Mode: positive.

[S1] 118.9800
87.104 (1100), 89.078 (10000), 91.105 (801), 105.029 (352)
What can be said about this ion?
Likely inorganic or metal-containing ion. A better scan would help confirm this. RT = 10.1 min

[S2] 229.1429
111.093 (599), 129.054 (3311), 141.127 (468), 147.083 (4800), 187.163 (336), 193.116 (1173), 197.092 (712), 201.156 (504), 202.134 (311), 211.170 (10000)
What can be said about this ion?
Best ion formula, uncertain: C12H21O4+. A better scan would help confirm this. Much of the strong signal is not assigned to this ion. RT = 10.1 min

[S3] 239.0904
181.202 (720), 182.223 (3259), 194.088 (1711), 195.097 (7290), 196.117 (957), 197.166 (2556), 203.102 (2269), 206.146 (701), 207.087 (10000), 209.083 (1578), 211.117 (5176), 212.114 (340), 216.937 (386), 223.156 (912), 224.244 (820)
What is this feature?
Best ion formula, uncertain: C12H15O5+. A better scan would help confirm this. Much of the strong signal is not assigned to this ion. RT = 10.1 min

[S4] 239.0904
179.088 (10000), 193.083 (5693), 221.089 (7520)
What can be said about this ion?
Best ion formula, uncertain: C12H15O5+. A better scan would help confirm this. Much of the strong signal is not assigned to this ion. RT = 10.2 min

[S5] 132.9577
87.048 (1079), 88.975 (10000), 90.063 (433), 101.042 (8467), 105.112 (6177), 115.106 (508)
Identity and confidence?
Likely inorganic or metal-containing ion. A better scan would help confirm this. RT = 10.2 min

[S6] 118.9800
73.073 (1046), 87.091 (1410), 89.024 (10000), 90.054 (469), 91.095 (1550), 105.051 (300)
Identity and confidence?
Likely inorganic or metal-containing ion. A better scan would help confirm this. RT = 10.2 min

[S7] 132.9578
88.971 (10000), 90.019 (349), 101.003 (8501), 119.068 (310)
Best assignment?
Likely inorganic or metal-containing ion. A better scan would help confirm this. RT = 10.2 min

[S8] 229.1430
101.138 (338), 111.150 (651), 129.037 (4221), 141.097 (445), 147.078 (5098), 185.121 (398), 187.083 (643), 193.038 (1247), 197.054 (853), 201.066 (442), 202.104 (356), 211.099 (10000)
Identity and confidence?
Best ion formula, uncertain: C12H21O4+. A better scan would help confirm this. Much of the strong signal is not assigned to this ion. RT = 10.2 min

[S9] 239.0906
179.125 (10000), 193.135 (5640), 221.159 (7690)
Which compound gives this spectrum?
The ion is C12H15O5+. A better scan would help confirm this. Much of the strong signal is not assigned to this ion. RT = 10.2 min

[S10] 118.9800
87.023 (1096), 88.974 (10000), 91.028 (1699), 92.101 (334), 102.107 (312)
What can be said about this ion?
Likely inorganic or metal-containing ion. RT = 10.2 min

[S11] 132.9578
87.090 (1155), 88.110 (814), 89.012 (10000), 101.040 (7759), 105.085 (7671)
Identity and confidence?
Likely inorganic or metal-containing ion. A better scan would help confirm this. RT = 10.2 min

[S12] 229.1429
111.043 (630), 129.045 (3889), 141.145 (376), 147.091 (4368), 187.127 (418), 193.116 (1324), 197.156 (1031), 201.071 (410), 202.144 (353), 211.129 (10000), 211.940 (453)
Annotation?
The ion is C12H21O4+. A better scan would help confirm this. Much of the strong signal is not assigned to this ion. RT = 10.2 min

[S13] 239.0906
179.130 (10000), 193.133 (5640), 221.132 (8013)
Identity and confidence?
Best ion formula, uncertain: C12H15O5+. A better scan would help confirm this. Much of the strong signal is not assigned to this ion. RT = 10.2 min

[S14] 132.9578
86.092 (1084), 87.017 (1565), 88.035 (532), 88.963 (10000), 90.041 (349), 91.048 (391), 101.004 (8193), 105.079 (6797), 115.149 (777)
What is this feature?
Likely inorganic or metal-containing ion. A better scan would help confirm this. RT = 10.2 min

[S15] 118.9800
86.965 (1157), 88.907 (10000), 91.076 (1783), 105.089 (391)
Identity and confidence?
Likely inorganic or metal-containing ion. A better scan would help confirm this. RT = 10.2 min

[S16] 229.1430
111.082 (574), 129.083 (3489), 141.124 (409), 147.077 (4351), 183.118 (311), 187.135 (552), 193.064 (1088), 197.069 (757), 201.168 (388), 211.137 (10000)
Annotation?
Best ion formula, uncertain: C12H21O4+. Much of the strong signal is not assigned to this ion. RT = 10.2 min

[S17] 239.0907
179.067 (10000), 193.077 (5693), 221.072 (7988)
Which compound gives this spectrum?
Best ion formula, uncertain: C12H15O5+. A better scan would help confirm this. Much of the strong signal is not assigned to this ion. RT = 10.2 min

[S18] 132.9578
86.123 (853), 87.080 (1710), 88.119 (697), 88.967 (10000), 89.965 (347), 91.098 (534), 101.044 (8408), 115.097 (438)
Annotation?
Likely inorganic or metal-containing ion. A better scan would help confirm this. RT = 10.2 min

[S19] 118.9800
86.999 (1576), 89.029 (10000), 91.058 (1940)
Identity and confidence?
Likely inorganic or metal-containing ion. A better scan would help confirm this. RT = 10.2 min

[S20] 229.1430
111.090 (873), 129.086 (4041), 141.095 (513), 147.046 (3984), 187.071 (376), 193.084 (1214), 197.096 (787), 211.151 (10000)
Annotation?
Best ion formula, uncertain: C12H21O4+. A better scan would help confirm this. Much of the strong signal is not assigned to this ion. RT = 10.2 min

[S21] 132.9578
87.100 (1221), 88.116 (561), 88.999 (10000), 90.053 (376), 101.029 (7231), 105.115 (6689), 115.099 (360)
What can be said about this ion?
Likely inorganic or metal-containing ion. A better scan would help confirm this. RT = 10.2 min

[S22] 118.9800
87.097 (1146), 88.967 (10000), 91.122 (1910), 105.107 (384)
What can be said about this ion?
Likely inorganic or metal-containing ion. A better scan would help confirm this. RT = 10.2 min

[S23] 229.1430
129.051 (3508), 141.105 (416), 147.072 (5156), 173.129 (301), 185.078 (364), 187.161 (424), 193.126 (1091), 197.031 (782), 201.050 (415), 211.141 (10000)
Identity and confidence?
Best ion formula, uncertain: C12H21O4+. A better scan would help confirm this. Much of the strong signal is not assigned to this ion. RT = 10.2 min

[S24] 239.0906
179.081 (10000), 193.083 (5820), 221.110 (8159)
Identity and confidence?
Best ion formula, uncertain: C12H15O5+. A better scan would help confirm this. Much of the strong signal is not assigned to this ion. RT = 10.2 min

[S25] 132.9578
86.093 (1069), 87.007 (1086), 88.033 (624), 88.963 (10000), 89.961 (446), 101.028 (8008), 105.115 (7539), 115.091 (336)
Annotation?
Likely inorganic or metal-containing ion. A better scan would help confirm this. RT = 10.2 min

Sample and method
Organism: Homo sapiens
Acquired on: LTQ Orbitrap Velos (Thermo Scientific)
Study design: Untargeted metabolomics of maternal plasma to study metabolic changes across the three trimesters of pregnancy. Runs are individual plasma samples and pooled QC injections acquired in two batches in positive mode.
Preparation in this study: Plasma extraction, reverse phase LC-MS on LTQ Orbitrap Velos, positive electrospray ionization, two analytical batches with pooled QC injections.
Material: maternal plasma
Title: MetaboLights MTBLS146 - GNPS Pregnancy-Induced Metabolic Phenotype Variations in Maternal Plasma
Tags: Homo sapiens
